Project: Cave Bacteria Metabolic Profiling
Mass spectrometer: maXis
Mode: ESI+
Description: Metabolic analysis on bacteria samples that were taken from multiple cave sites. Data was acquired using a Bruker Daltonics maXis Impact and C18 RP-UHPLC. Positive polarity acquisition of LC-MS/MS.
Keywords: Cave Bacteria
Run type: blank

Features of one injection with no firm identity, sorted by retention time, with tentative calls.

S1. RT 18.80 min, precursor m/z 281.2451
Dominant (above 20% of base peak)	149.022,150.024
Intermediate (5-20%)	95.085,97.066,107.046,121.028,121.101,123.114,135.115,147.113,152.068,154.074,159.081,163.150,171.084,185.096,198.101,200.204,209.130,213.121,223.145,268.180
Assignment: Not annotated.

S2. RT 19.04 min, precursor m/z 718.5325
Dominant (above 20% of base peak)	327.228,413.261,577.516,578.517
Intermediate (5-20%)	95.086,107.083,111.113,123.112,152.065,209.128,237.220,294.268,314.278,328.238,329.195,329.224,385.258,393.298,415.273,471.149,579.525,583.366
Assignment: Neutral losses: C2H8NO4P to 577.516. Ion C39H77NO8P+, likely [M+H]+ of C39H76NO8P; structure open.

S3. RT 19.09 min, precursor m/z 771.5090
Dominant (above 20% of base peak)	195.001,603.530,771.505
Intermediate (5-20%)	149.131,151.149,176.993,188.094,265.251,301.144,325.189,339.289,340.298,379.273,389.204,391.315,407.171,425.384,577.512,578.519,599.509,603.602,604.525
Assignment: Best ion formula, uncertain: C40H77NaO10P+.

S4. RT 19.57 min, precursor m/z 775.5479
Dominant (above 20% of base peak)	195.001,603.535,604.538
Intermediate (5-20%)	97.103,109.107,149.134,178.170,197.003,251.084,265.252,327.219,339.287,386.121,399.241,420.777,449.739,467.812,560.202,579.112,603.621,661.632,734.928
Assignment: Peaks explained: 603.535 C39H71O4+, 339.287 C21H39O3+, 265.252 C18H33O+. Best ion formula, uncertain: C42H80O10P+.
